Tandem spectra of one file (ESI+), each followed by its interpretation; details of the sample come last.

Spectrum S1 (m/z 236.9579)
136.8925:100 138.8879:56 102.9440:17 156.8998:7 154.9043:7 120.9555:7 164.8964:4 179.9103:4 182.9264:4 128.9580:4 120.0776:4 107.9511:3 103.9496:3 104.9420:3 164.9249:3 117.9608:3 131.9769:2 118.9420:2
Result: Reads as inorganic or metal-containing ion. RT = 164 s

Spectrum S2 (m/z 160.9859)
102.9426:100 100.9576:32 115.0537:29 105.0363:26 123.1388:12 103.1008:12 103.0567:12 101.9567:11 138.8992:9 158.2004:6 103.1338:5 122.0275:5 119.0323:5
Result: Reads as inorganic or metal-containing ion. This scan alone may not settle the call. RT = 166 s

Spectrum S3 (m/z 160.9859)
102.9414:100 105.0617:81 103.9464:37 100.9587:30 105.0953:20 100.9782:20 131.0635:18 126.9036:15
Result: Reads as inorganic or metal-containing ion. RT = 170 s

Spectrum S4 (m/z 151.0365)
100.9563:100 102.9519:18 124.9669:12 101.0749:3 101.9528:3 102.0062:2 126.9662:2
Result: Reads as inorganic or metal-containing ion. RT = 173 s

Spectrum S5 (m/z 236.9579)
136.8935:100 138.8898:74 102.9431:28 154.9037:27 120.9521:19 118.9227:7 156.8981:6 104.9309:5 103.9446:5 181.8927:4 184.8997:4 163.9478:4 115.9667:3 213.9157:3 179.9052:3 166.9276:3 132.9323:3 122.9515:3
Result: Reads as inorganic or metal-containing ion. RT = 174 s

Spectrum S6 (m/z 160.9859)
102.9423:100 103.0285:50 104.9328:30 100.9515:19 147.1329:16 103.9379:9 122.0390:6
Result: Reads as inorganic or metal-containing ion. RT = 176 s

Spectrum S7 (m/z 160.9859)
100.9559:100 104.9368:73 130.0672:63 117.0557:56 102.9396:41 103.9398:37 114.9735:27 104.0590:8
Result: Reads as inorganic or metal-containing ion. RT = 184 s

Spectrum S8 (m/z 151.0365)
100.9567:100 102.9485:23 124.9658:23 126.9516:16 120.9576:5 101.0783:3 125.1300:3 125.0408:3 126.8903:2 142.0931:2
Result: Reads as inorganic or metal-containing ion. RT = 185 s

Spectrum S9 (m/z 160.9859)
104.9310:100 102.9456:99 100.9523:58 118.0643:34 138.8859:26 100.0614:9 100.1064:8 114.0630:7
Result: Reads as inorganic or metal-containing ion. RT = 190 s

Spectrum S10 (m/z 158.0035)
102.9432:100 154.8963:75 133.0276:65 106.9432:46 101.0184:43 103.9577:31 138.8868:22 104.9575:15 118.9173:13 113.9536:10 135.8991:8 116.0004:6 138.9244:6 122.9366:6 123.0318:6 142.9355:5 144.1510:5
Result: Reads as inorganic or metal-containing ion. RT = 192 s

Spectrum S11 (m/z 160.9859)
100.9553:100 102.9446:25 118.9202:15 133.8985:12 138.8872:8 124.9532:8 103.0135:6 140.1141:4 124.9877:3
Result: Reads as inorganic or metal-containing ion. RT = 196 s

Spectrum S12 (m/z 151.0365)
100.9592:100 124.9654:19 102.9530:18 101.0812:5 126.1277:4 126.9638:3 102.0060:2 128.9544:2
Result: Reads as inorganic or metal-containing ion. RT = 199 s

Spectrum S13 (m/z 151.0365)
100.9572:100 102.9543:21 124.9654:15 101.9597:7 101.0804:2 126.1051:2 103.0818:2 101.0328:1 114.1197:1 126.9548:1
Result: Reads as inorganic or metal-containing ion. RT = 212 s

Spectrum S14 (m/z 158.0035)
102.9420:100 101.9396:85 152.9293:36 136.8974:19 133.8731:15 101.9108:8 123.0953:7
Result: Reads as inorganic or metal-containing ion. RT = 212 s

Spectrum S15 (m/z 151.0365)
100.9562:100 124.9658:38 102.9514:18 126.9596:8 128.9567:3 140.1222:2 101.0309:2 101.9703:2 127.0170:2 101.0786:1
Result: Reads as inorganic or metal-containing ion. RT = 224 s

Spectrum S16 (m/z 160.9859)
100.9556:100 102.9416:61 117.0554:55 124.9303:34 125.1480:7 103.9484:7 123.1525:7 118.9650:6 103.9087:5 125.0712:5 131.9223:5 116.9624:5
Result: Reads as inorganic or metal-containing ion. RT = 230 s

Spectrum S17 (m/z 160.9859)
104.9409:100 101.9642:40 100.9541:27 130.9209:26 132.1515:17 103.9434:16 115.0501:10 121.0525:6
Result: Reads as inorganic or metal-containing ion. RT = 244 s

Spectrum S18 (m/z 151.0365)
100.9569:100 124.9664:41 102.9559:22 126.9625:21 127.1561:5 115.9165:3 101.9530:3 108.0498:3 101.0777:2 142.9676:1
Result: Reads as inorganic or metal-containing ion. RT = 248 s

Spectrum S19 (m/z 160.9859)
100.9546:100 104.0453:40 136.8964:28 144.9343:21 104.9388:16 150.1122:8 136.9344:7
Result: Reads as inorganic or metal-containing ion. RT = 250 s

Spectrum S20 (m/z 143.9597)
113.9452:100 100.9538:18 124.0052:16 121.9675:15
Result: Reads as inorganic or metal-containing ion. RT = 253 s

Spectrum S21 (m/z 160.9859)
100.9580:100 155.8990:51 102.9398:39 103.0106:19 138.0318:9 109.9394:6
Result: Reads as inorganic or metal-containing ion. RT = 254 s

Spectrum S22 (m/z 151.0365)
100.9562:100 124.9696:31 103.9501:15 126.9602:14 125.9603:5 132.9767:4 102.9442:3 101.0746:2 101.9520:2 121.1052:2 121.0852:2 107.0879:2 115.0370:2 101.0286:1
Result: Reads as inorganic or metal-containing ion. RT = 260 s

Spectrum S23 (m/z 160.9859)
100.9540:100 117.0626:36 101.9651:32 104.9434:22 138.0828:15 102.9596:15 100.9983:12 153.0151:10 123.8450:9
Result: Reads as inorganic or metal-containing ion. RT = 264 s

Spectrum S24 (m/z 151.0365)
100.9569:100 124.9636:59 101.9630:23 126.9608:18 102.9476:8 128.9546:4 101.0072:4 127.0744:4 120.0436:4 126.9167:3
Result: Reads as inorganic or metal-containing ion. RT = 266 s

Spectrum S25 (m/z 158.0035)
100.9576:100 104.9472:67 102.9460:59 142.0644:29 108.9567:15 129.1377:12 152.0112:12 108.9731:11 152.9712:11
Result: Reads as inorganic or metal-containing ion. RT = 274 s

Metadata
Mass spectrometer: 6530 QTOF/MS
Sample metadata: run type: blank
Project: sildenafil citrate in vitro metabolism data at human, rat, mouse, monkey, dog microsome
